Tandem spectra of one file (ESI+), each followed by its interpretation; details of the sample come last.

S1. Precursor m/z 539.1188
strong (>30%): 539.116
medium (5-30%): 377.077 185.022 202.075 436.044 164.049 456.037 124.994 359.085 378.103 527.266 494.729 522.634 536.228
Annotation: Best ion formula, uncertain: C25H24NaO12+. This scan alone may not settle the call. tR 3.0 min.

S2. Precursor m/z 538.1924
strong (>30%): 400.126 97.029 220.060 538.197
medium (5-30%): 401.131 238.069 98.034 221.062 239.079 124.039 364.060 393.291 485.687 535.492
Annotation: Best ion formula, uncertain: C25H32NO12+. tR 2.6 min.
Chance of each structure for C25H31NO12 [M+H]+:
  0.15 O=C(OCC1(O)COC(OC2C(Oc3ccc(CCO)cc3)OC(CO)C(O)C2O)C1O)c1cccnc1
  0.07 O=C(OCC1(O)COC(OC2C(Oc3ccc(CCO)cc3)OC(CO)C(O)C2O)C1O)c1ccccn1
  0.78 none of these

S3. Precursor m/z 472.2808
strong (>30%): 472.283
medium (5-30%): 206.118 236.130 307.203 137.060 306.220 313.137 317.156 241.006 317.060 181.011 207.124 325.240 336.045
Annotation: Best ion formula, uncertain: C26H38N3O5+. This scan alone may not settle the call. tR 2.7 min.

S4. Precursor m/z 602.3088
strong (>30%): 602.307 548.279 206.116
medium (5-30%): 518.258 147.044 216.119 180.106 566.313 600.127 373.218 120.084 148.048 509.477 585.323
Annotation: Neutral losses: 3 H2O to 548.279. tR 2.7 min.

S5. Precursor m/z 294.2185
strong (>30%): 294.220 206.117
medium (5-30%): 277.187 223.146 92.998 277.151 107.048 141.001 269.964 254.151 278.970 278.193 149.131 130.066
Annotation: Main product ions: 206.117 C12H16NO2+, 130.066 C9H8N+. Best ion formula, uncertain: C16H28N3O2+. tR 2.7 min.

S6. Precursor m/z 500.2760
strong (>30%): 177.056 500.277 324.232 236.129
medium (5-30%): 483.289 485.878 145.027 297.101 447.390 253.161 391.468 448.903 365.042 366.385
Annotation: Main product ions: 324.232 C22H30NO+, 236.129 C13H18NO3+, 177.056 C10H9O3+. Ion C27H38N3O6+, likely [M+H]+ of C27H37N3O6; structure open. tR 2.8 min.
Chance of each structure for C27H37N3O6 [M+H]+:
  0.08 COc1cc(C=CC(=O)NCCCCNCCCNC(O)C=Cc2ccc(O)c(OC)c2)ccc1O
  0.06 COc1cc(C=CC(=O)NCCCCNCCCNC(=O)CCc2ccc(O)c(OC)c2)ccc1O (in silico)
  0.86 none of these

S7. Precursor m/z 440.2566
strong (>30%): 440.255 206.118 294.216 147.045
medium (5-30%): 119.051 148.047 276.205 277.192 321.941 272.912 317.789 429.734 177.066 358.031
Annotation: Best ion formula, uncertain: C25H34N3O4+. tR 2.6 min.

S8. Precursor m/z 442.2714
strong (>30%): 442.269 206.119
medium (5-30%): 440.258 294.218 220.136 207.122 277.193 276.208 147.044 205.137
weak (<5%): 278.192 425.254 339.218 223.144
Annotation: Peaks explained: 294.218 C16H28N3O2+, 277.193 C16H25N2O2+, 206.119 C12H16NO2+. Ion C25H36N3O4+, likely [M+H]+ of C25H35N3O4; structure open. tR 2.6 min.
Chance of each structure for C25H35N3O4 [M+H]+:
  0.11 NCCCCN(CCCNC(=O)CCc1ccc(O)cc1)C(=O)CCc1ccc(O)cc1 (in silico)
  0.05 O=C(CCc1ccc(O)cc1)NCCCCNCCCNC(=O)CCc1ccc(O)cc1 (in silico)
  0.84 none of these

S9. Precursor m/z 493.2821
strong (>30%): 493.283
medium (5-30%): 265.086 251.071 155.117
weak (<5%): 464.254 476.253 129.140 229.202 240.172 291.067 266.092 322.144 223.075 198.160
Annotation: Neutral losses: NH3 to 476.253. Fragments: 476.253 C28H34N3O4+, 464.254 C27H34N3O4+, 265.086 C17H13O3+, 251.071 C16H11O3+, 155.117 C8H15N2O+, 129.140 C7H17N2+. Best ion formula, uncertain: C28H37N4O4+. tR 2.5 min.
Chance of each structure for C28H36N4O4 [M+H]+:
  0.35 O=C1C2c3cc(ccc3OC2c2ccc(O)cc2)C2CC(O)=NCCCN1CCCCNCCCN2
  0.06 O=C1CC2NCCCNCCCCN(CCCN1)C(=O)C=Cc1ccc(O)c(c1)Oc1ccc2cc1
  0.05 O=C1CC2NCCCNCCCCN(CCCN1)C(=O)C1c3c(cccc32)OC1c1ccc(O)cc1
  0.54 none of these

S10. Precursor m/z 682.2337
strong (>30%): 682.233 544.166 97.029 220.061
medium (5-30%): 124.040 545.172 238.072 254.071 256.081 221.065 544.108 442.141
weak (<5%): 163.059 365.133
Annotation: Peaks explained: 544.166 C23H30NO14+, 256.081 C11H14NO6+, 238.072 C11H12NO5+, 220.061 C11H10NO4+, 124.040 C6H6NO2+, 97.029 C5H5O2+. Ion C31H40NO16+, likely [M+H]+ of C31H39NO16; structure open. tR 2.9 min.

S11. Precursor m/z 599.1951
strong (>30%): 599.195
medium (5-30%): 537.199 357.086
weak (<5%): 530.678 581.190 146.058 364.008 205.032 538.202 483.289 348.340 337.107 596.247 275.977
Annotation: No annotation. tR 2.5 min.

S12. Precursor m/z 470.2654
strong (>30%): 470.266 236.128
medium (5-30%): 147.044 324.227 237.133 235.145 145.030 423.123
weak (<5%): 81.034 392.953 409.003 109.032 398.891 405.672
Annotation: Best ion formula, uncertain: C26H36N3O5+. tR 2.7 min.

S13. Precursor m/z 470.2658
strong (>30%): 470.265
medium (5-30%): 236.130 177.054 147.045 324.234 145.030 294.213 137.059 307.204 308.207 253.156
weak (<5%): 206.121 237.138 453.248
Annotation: Ion C26H36N3O5+, likely [M+H]+ of C26H35N3O5; structure open. This scan alone may not settle the call. tR 2.7 min.

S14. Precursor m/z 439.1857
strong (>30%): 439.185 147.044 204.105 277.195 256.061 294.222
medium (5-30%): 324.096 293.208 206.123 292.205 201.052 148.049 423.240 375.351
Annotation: Best ion formula, uncertain: C24H27N2O6+. This scan alone may not settle the call. tR 2.7 min.

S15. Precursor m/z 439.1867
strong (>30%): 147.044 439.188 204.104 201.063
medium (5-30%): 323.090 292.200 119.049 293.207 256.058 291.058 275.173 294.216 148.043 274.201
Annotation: Ion C24H27N2O6+, likely [M+H]+ of C24H26N2O6; structure open. This scan alone may not settle the call. tR 2.8 min.

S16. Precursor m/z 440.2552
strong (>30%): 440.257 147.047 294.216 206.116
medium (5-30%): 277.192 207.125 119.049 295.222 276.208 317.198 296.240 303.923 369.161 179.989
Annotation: Main product ions: 294.216 C16H28N3O2+, 277.192 C16H25N2O2+. Ion C25H34N3O4+, likely [M+H]+ of C25H33N3O4; structure open. tR 2.6 min.

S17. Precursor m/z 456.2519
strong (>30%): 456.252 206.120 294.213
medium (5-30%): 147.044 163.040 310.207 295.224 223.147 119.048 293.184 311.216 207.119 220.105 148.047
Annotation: Main product ions: 293.184 C16H25N2O3+, 223.147 C17H19+, 163.040 C9H7O3+, 147.044 C9H7O2+. Ion C25H34N3O5+, likely [M+H]+ of C25H33N3O5; structure open. tR 2.5 min.

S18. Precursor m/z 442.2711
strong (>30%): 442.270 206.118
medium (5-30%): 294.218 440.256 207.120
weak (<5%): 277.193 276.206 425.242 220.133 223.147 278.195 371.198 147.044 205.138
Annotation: Main product ions: 294.218 C16H28N3O2+, 277.193 C16H25N2O2+, 206.118 C12H16NO2+. Ion C25H36N3O4+, likely [M+H]+ of C25H35N3O4; structure open. tR 2.6 min.
Chance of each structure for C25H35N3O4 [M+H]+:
  0.11 NCCCCN(CCCNC(=O)CCc1ccc(O)cc1)C(=O)CCc1ccc(O)cc1 (in silico)
  0.05 O=C(CCc1ccc(O)cc1)NCCCCNCCCNC(=O)CCc1ccc(O)cc1 (in silico)
  0.84 none of these

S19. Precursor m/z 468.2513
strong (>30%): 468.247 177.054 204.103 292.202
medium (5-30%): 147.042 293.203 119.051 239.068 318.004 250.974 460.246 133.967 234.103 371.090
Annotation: Assigned ions: 293.203 C20H25N2+, 292.202 C16H26N3O2+, 234.103 C15H12N3+, 204.103 C12H14NO2+, 177.054 C10H9O3+. [M+H]+ of C26H33N3O5; a weak lead is COc1cc(C=CC(=O)NCCCCNCCCNC(=O)C=Cc2ccc(O)cc2)ccc1O or something close to it. tR 2.8 min.
Chance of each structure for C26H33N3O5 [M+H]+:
  0.15 COc1cc(C=CC(=O)NCCCCNCCCNC(=O)C=Cc2ccc(O)cc2)ccc1O
  0.07 COc1cc(C=CC(=O)N(CCCN)CCCCNC(=O)C=Cc2ccc(O)cc2)ccc1O
  0.05 COc1cc(C=CC(=O)N(CCCCN)CCCNC(=O)C=Cc2ccc(O)cc2)ccc1O
  0.05 COc1cc(C=CC(=O)NCCCNCCCCNC(=O)C=Cc2ccc(O)cc2)ccc1O
  0.03 COc1cc(C=CC(=O)NCCCCNCCCNC(=O)C=Cc2cccc(O)c2)ccc1O (in silico)
  0.65 none of these

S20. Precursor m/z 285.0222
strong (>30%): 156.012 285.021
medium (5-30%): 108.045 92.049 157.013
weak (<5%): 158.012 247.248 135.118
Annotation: Main product ions: 156.012 C6H6NO2S+, 108.045 C6H6NO+, 92.049 C6H6N+. Likely Sulfachloropyridazine, Nc1ccc(S(=O)(=O)Nc2ccc(Cl)nn2)cc1 (C10H9ClN4O2S, [M+H]+). tR 2.6 min.
Chance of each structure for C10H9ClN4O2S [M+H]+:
  0.77 Sulfachloropyridazine, Nc1ccc(S(=O)(=O)Nc2ccc(Cl)nn2)cc1
  0.11 Sulfaclozine, Nc1ccc(S(=O)(=O)Nc2cncc(Cl)n2)cc1
  0.12 none of these

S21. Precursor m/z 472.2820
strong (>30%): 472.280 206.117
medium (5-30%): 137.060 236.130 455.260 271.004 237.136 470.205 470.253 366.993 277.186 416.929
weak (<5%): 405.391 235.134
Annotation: Best ion formula, uncertain: C26H38N3O5+. This scan alone may not settle the call. tR 2.7 min.

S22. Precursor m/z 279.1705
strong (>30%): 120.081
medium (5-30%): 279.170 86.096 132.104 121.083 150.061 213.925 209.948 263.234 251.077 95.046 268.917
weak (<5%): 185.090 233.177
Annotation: Ion C15H23N2O3+, likely [M+H]+ of C15H22N2O3; structure open. This scan alone may not settle the call. tR 2.5 min.

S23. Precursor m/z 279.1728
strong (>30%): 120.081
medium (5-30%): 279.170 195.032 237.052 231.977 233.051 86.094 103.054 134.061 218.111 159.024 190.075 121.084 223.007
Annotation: Ion C15H23N2O3+, likely [M+H]+ of C15H22N2O3; structure open. This scan alone may not settle the call. tR 2.5 min.

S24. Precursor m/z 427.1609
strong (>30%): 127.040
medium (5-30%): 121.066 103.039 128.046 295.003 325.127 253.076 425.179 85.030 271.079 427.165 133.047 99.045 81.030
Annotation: Ion C20H27O10+, likely [M+H]+ of C20H26O10; structure open. tR 2.5 min.

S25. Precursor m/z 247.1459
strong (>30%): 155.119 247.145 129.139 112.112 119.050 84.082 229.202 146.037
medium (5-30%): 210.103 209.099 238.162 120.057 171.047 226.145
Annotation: Best ion formula, uncertain: C14H19N2O2+. This scan alone may not settle the call. tR 2.5 min.

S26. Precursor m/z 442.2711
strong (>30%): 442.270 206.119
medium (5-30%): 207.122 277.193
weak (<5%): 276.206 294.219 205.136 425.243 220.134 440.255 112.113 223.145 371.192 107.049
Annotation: Neutral losses: NH3 to 425.243. Fragments: 294.219 C16H28N3O2+, 277.193 C16H25N2O2+, 276.206 C16H26N3O+, 206.119 C12H16NO2+. Ion C25H36N3O4+, likely [M+H]+ of C25H35N3O4; structure open. tR 2.6 min.
Chance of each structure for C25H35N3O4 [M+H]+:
  0.11 NCCCCN(CCCNC(=O)CCc1ccc(O)cc1)C(=O)CCc1ccc(O)cc1 (in silico)
  0.05 O=C(CCc1ccc(O)cc1)NCCCCNCCCNC(=O)CCc1ccc(O)cc1 (in silico)
  0.84 none of these

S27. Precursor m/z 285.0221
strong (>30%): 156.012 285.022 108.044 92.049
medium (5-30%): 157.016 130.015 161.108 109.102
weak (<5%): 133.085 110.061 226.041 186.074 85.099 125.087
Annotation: Fragments: 156.012 C6H6NO2S+, 108.044 C6H6NO+, 92.049 C6H6N+. Likely Sulfachloropyridazine, Nc1ccc(S(=O)(=O)Nc2ccc(Cl)nn2)cc1 (C10H9ClN4O2S, [M+H]+). tR 2.5 min.
Chance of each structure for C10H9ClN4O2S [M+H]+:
  0.87 Sulfachloropyridazine, Nc1ccc(S(=O)(=O)Nc2ccc(Cl)nn2)cc1
  0.04 Sulfaclozine, Nc1ccc(S(=O)(=O)Nc2cncc(Cl)n2)cc1
  0.09 none of these

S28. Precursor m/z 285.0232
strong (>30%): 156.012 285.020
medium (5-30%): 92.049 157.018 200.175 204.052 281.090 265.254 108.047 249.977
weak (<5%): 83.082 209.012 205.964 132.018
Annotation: [M+H]+ of C10H9ClN4O2S; probably Sulfaclozine, Nc1ccc(S(=O)(=O)Nc2cncc(Cl)n2)cc1 or a near isomer. This scan alone may not settle the call. tR 2.6 min.
Chance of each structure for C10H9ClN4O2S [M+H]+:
  0.30 Sulfachloropyridazine, Nc1ccc(S(=O)(=O)Nc2ccc(Cl)nn2)cc1
  0.26 Sulfaclozine, Nc1ccc(S(=O)(=O)Nc2cncc(Cl)n2)cc1
  0.44 none of these

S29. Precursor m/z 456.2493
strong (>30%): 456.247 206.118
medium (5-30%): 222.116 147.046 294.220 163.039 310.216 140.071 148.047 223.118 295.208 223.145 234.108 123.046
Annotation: Fragment formulas: 310.216 C21H28NO+, 206.118 C12H16NO2+, 163.039 C9H7O3+. Ion C25H34N3O5+, likely [M+H]+ of C25H33N3O5; structure open. tR 2.5 min.

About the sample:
Sample origin: Homo sapiens
Instrument: impact
Study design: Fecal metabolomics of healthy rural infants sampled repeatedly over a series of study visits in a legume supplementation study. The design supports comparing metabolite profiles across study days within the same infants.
Clinical group: healthy
Material: feces
Extract: ethanol-water (9:1)
Method: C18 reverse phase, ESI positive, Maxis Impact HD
Time: day 18
Data set: Malawi Legume Study
